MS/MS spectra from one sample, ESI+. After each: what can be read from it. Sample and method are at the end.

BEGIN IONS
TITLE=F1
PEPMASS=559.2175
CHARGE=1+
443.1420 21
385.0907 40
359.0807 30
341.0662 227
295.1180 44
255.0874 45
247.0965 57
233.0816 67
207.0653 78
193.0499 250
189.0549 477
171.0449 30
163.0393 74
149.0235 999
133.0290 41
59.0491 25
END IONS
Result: Tentative composition C29H35O11+. (p = 0.68). tR 16.1 min.
Fragment ions: 385.0907 C20H17O8+ | 341.0662 C18H13O7+ | 295.1180 C15H19O6+ | 247.0965 C14H15O4+ | 233.0816 C13H13O4+ | 207.0653 C11H11O4+ | 193.0499 C10H9O4+ | 189.0549 C11H9O3+ | 163.0393 C9H7O3+ | 149.0235 C8H5O3+ | 133.0290 C8H5O2+

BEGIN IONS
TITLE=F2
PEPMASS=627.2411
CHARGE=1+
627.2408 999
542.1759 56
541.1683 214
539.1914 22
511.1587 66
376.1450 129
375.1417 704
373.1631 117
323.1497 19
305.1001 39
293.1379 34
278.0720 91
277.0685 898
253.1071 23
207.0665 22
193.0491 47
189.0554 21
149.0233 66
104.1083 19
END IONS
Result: C31H40NaO12+; most likely C31H40O12 as [M+Na]+. No structure assigned. (p = 0.89). tR 16.5 min.
Fragment ions: 627.2408 precursor | 541.1683 C26H30NaO11+ (loss of C5H10O) | 511.1587 C25H28NaO10+ | 375.1417 C18H24NaO7+ | 305.1001 C14H18NaO6+ | 277.0685 C12H14NaO6+ | 193.0491 C10H9O4+ | 149.0233 C8H5O3+

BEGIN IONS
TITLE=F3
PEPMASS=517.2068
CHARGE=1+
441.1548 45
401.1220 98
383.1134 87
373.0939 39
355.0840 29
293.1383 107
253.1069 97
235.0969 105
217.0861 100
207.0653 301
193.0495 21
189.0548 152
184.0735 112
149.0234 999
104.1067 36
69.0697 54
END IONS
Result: C27H33O10+; most likely C27H32O10 as [M+H]+. No structure assigned. (p = 0.72). tR 16.4 min.
Fragment ions: 441.1548 C24H25O8+ (loss of C3H8O2) | 401.1220 C21H21O8+ | 383.1134 C21H19O7+ | 293.1383 C16H21O5+ | 253.1069 C13H17O5+ | 235.0969 C13H15O4+ | 217.0861 C13H13O3+ | 207.0653 C11H11O4+ | 189.0548 C11H9O3+ | 184.0735 C9H12O4+• | 149.0234 C8H5O3+ | 69.0697 C5H9+

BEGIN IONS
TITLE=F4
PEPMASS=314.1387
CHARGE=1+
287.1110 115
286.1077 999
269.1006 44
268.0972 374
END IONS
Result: [M+H]+ of C18H19NO4, probably Coumarin 314, CCOC(=O)c1cc2cc3c4c(c2oc1=O)CCCN4CCC3. Class: Coumarins and derivatives. (p = 0.86). tR 15.6 min.
Candidates for C18H19NO4 [M+H]+, with the chance of each: Coumarin 314, CCOC(=O)c1cc2cc3c4c(c2oc1=O)CCCN4CCC3 86% | other 14%
Fragment ions: 286.1077 C16H16NO4+ (loss of C2H4) | 268.0972 C16H14NO3+ (loss of C2H6O)

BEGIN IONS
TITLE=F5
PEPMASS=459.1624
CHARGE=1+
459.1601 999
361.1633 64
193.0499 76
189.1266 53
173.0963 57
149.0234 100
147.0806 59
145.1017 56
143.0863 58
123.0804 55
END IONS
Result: Tentative composition C22H28NaO9+. A better scan would help confirm this. (p = 0.81). tR 15.8 min.
Candidates for C22H28O9 [M+Na]+, with the chance of each: CC=C(C)C(=O)OCC(COC(=O)C(=CC)C(=O)O)c1cc(OC)c(OC)c(OC)c1 (in silico) 8% | C=C(C(=O)OC)C(OC(=O)OC(C)(C)C)c1cccc(OC)c1OCC=CC(=O)OC 3% | other 89%
Fragment ions: 459.1601 precursor | 193.0499 C10H9O4+ | 189.1266 C13H17O+ | 173.0963 C12H13O+ | 149.0234 C8H5O3+ | 147.0806 C10H11O+ | 145.1017 C11H13+ | 143.0863 C11H11+ | 123.0804 C8H11O+

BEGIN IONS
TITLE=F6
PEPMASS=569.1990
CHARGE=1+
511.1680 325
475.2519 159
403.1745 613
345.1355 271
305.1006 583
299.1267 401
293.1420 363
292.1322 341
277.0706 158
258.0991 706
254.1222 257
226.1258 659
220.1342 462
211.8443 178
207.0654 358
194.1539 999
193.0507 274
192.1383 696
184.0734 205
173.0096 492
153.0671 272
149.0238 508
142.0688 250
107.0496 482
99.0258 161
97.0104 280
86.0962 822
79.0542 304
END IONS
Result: Fragments with one fitting formula: 86.0962 C5H12N+, 79.0542 C6H7+. No confident formula. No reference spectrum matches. tR 15.8 min.

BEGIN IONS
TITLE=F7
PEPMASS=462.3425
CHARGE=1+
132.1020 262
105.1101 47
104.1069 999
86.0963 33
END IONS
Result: [M+H]+ of C24H47NO7; a weak lead is LDGCC 14:0, CCCCCCCCCCCCCC(=O)OCC(O)COC(OCC[N+](C)(C)C)C(=O)[O-] or something close to it. (p = 0.63). tR 16.2 min.
Candidates for C24H47NO7 [M+H]+, with the chance of each: LDGCC 14:0, CCCCCCCCCCCCCC(=O)OCC(O)COC(OCC[N+](C)(C)C)C(=O)[O-] 63% | other 37%
Fragment ions: 132.1020 C6H14NO2+ | 104.1069 C5H14NO+

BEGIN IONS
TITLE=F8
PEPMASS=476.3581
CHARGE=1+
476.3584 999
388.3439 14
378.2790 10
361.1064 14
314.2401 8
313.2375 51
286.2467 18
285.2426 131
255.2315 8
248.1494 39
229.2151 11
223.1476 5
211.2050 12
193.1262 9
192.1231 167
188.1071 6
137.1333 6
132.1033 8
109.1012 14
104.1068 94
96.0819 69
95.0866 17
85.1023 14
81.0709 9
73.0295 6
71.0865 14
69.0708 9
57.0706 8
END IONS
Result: Tentative composition C25H50NO7+. (p = 0.61). tR 16.0 min.
Candidates for C25H49NO7 [M+H]+, with the chance of each: CCCCCCCCCCCCCC(=O)OCC(O)COCC(OCC[N+](C)(C)C)C(=O)[O-] (in silico) 15% | other 85%
Fragment ions: 476.3584 precursor | 313.2375 C18H33O4+ | 285.2426 C17H33O3+ | 255.2315 C16H31O2+ | 248.1494 C11H22NO5+ | 211.2050 C14H27O+ | 192.1231 C8H18NO4+ | 109.1012 C8H13+ | 104.1068 C5H14NO+ | 71.0865 C5H11+ | 69.0708 C5H9+ | 57.0706 C4H9+

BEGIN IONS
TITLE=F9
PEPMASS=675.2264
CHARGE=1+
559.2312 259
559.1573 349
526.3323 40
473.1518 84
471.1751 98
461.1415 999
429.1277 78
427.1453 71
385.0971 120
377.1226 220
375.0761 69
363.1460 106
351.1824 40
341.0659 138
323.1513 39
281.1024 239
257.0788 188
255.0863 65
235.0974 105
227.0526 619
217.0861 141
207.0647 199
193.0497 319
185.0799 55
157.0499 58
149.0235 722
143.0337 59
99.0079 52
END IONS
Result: C31H40NaO15+; most likely C31H40O15 as [M+Na]+. No structure assigned. A better scan would help confirm this. (p = 0.82). tR 16.1 min.
Fragment ions: 461.1415 C21H26NaO10+ | 427.1453 C16H27O13+ | 385.0971 C13H21O13+ | 377.1226 C19H21O8+ | 375.0761 C11H19O14+ | 341.0659 C18H13O7+ | 281.1024 C14H17O6+ | 257.0788 C13H14NaO4+ | 255.0863 C12H15O6+ | 227.0526 C8H12NaO6+ | 217.0861 C13H13O3+ | 207.0647 C11H11O4+ | 193.0497 C10H9O4+ | 185.0799 C9H13O4+ | 157.0499 C7H9O4+ | 149.0235 C8H5O3+ | 143.0337 C6H7O4+ | 99.0079 C4H3O3+

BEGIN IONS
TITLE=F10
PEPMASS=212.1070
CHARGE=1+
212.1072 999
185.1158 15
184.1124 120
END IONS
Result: C14H14NO+; most likely C14H13NO as [M+H]+. No structure assigned. (p = 0.97). tR 15.7 min.
Fragment ions: 212.1072 precursor | 184.1124 C13H14N+ (loss of CO)

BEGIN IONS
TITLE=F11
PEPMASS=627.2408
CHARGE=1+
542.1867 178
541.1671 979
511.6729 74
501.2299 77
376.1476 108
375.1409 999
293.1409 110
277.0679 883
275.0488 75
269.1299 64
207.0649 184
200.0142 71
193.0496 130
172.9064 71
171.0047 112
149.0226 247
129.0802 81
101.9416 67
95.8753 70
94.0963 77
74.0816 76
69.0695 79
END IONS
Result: C31H40NaO12+; most likely C31H40O12 as [M+Na]+. No structure assigned. (p = 0.82). tR 15.9 min.
Fragment ions: 541.1671 C26H30NaO11+ (loss of C5H10O) | 375.1409 C18H24NaO7+ | 277.0679 C12H14NaO6+ | 207.0649 C11H11O4+ | 193.0496 C10H9O4+ | 149.0226 C8H5O3+ | 69.0695 C5H9+

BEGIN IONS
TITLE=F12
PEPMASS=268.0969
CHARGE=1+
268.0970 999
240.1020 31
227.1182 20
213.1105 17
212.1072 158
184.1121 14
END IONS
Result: The ion is C16H14NO3+. (p = 0.92). tR 15.6 min.
Candidates for C16H15NO4 [M+H-H2O]+, with the chance of each: Coumarin 343, O=C(O)c1cc2cc3c4c(c2oc1=O)CCCN4CCC3 30% | other 70%
Fragment ions: 268.0970 precursor | 240.1020 C15H14NO2+ (loss of CO) | 212.1072 C14H14NO+ (loss of C2O2) | 184.1121 C13H14N+ (loss of C3O3)

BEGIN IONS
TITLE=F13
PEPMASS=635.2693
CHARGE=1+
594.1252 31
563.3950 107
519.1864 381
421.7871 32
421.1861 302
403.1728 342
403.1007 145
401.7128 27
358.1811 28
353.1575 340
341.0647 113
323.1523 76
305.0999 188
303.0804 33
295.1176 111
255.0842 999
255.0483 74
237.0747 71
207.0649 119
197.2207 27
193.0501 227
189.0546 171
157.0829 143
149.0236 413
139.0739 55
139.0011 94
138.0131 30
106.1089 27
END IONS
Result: The ion is C32H43O13+. This ion alone may not settle the call. tR 15.9 min.

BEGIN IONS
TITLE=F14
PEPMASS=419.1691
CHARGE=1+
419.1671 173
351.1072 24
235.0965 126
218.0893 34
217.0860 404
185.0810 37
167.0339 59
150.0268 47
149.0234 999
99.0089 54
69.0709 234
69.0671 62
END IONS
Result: Tentative composition C22H27O8+. (p = 0.66). tR 15.8 min.
Fragment ions: 419.1671 precursor | 235.0965 C13H15O4+ | 217.0860 C13H13O3+ | 167.0339 C8H7O4+ | 149.0234 C8H5O3+

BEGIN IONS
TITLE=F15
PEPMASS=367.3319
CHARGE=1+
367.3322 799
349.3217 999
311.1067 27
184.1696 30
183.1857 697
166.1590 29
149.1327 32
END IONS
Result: [M+H]+ of C22H42N2O2, probably 1,13-diazacyclotetracosane-2,14-dione, O=C1CCCCCCCCCCNC(=O)CCCCCCCCCCN1. (p = 0.77). tR 16.0 min.
Candidates for C22H42N2O2 [M+H]+, with the chance of each: 1,13-diazacyclotetracosane-2,14-dione, O=C1CCCCCCCCCCNC(=O)CCCCCCCCCCN1 77% | other 23%
Fragment ions: 367.3322 precursor | 349.3217 C22H41N2O+ (loss of H2O) | 183.1857 C11H23N2+

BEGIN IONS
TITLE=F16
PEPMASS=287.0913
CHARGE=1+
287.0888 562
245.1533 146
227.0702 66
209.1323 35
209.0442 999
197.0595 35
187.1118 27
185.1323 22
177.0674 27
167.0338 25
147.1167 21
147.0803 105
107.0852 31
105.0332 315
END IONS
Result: Mass differences fit C6H6 to 209.0442. Candidate ion formulas, none certain: C16H15O5+ (66% of fragment height). If right, neutral C16H14O5, [M+H]+. If C16H15O5+: fragment formulas: 227.0702 C14H11O3+, 209.0442 C10H9O5+, 147.0803 C10H11O+, 105.0332 C7H5O+. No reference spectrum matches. tR 16.2 min.

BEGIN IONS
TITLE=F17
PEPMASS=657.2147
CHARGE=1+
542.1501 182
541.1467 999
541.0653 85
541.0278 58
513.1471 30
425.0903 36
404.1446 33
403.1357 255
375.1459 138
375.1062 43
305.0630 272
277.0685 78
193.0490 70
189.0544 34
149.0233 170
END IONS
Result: C31H38NaO14+; most likely C31H38O14 as [M+Na]+. No structure assigned. A better scan would help confirm this. (p = 0.75). tR 16.3 min.
Fragment ions: 403.1357 C19H24NaO8+ | 375.1062 C19H19O8+ | 305.0630 C13H14NaO7+ | 277.0685 C12H14NaO6+ | 193.0490 C10H9O4+ | 149.0233 C8H5O3+

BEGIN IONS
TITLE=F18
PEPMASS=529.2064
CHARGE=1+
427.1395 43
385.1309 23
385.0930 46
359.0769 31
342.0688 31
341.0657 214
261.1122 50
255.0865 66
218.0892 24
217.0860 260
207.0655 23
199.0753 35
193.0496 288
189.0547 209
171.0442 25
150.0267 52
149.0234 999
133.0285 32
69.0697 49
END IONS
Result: Tentative composition C28H33O10+. (p = 0.75). tR 15.8 min.
Fragment ions: 427.1395 C23H23O8+ | 341.0657 C18H13O7+ | 261.1122 C15H17O4+ | 255.0865 C12H15O6+ | 217.0860 C13H13O3+ | 193.0496 C10H9O4+ | 189.0547 C11H9O3+ | 149.0234 C8H5O3+ | 69.0697 C5H9+

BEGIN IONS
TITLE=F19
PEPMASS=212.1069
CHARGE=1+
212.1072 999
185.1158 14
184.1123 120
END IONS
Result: C14H14NO+; most likely C14H13NO as [M+H]+. No structure assigned. (p = 0.97). tR 15.7 min.
Fragment ions: 212.1072 precursor | 184.1123 C13H14N+ (loss of CO)

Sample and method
Source given for the study: environmental samples
MS platform: Q Exactive
Preparation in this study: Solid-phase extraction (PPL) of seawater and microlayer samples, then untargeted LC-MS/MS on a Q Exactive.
This injection: setting: seaspray mesocosm; extract: solid-phase extraction (PPL); material: total organic matter
Title: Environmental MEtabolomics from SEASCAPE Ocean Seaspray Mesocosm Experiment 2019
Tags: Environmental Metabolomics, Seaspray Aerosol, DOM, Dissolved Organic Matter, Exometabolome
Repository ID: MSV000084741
